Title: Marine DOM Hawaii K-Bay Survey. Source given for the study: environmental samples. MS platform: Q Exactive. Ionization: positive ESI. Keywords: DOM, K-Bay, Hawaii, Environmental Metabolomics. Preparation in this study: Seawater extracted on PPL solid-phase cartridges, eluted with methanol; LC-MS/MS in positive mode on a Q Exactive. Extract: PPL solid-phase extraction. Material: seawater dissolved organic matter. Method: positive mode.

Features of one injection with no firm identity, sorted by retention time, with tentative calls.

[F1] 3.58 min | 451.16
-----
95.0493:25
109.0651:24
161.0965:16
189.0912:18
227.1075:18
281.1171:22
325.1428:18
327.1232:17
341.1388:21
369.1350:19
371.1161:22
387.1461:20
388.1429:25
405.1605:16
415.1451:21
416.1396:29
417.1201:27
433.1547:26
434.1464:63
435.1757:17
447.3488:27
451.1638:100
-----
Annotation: Fragments with one fitting formula: 109.0651 C7H9O+.

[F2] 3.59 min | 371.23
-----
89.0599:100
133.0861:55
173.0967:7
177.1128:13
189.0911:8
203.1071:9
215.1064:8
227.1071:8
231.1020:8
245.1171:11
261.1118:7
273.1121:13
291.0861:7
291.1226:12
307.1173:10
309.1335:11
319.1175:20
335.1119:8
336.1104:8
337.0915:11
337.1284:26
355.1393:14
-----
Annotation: Fragments with one fitting formula: 89.0599 C4H9O2+. Possible markers: 89.0599 (polyethylene glycol unit).

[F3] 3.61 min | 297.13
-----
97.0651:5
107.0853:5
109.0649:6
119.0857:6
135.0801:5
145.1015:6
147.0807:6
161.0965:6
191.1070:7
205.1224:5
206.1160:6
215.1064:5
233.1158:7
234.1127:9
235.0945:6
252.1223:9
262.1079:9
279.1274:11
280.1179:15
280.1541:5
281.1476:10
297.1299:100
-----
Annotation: Reads as inorganic or metal-containing ion. This scan alone may not settle the call. Confidence 0.65.

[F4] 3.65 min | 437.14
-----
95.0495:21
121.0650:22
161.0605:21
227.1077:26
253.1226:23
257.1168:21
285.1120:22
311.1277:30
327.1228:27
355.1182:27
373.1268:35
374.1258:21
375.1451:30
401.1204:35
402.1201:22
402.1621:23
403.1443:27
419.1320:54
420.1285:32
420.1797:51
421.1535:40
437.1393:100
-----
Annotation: Fragments with one fitting formula: 95.0495 C6H7O+.

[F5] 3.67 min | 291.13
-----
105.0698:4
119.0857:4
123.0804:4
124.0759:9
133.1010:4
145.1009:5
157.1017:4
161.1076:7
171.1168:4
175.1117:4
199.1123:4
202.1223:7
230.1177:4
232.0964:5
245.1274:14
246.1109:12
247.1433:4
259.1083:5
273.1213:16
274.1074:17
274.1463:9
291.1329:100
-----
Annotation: Fragments with one fitting formula: 161.1076 C10H13N2+, 133.1010 C10H13+, 119.0857 C9H11+, 105.0698 C8H9+.

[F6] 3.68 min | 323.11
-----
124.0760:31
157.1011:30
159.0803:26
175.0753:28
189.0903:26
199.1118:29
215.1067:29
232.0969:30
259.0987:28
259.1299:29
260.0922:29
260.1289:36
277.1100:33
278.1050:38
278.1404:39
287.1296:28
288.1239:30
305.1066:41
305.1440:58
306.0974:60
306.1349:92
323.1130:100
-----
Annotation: Fragments with one fitting formula: 157.1011 C12H13+, 124.0760 C7H10NO+.

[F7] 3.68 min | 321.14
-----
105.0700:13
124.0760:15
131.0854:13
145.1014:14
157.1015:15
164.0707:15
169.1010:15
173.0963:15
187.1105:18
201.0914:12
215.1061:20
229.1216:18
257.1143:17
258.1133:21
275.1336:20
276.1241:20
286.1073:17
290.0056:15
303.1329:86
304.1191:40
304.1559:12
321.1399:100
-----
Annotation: Fragments with one fitting formula: 169.1010 C13H13+, 157.1015 C12H13+, 131.0854 C10H11+, 124.0760 C7H10NO+, 105.0700 C8H9+.

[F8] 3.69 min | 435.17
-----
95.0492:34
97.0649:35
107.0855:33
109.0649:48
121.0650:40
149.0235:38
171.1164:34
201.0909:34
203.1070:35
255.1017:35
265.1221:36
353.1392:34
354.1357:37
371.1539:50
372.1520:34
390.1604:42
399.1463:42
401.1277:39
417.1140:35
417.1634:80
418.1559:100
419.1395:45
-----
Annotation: Fragments with one fitting formula: 171.1164 C13H15+, 107.0855 C8H11+.

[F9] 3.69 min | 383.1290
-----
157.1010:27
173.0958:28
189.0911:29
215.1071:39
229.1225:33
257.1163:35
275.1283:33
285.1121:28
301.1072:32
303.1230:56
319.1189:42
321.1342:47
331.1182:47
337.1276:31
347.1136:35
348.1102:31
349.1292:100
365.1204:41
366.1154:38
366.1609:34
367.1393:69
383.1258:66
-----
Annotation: Reads as calcium adduct ion (CaC16H27N2O4S+). Confidence 0.70.

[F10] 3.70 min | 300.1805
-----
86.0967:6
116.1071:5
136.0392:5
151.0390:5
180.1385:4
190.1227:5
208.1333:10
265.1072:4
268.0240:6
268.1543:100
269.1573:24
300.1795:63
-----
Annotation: Fragments with one fitting formula: 86.0967 C5H12N+.

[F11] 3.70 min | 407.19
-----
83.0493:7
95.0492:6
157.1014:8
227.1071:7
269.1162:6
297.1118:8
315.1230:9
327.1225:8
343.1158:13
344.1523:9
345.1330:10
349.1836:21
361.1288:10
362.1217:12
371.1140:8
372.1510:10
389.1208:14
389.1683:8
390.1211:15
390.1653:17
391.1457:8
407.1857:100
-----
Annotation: Fragments with one fitting formula: 157.1014 C12H13+.

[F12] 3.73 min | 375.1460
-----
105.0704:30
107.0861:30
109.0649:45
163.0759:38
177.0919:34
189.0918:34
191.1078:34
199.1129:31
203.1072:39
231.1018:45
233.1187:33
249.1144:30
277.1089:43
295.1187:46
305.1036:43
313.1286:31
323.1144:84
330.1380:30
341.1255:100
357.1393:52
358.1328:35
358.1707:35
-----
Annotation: Fragments with one fitting formula: 107.0861 C8H11+, 105.0704 C8H9+.

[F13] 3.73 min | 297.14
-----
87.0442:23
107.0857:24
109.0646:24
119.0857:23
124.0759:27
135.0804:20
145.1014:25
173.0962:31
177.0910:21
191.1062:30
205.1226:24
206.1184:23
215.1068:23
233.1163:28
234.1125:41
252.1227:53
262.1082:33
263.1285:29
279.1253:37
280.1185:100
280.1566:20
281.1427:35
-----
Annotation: Reads as calcium adduct ion (CaC11H29O4S+). Confidence 0.50.

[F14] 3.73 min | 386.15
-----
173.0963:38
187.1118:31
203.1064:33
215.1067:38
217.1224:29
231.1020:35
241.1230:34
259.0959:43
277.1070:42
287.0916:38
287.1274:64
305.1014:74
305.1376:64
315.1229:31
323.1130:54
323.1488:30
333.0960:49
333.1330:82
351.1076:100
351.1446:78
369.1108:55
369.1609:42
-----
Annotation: Reads as calcium adduct ion (CaC16H28NO7+). Confidence 0.64.

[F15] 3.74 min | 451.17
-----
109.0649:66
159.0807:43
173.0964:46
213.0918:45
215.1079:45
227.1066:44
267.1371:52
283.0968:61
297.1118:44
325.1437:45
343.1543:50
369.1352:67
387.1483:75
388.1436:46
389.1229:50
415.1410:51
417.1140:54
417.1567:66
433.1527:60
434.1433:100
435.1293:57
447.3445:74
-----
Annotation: No confident match or formula.
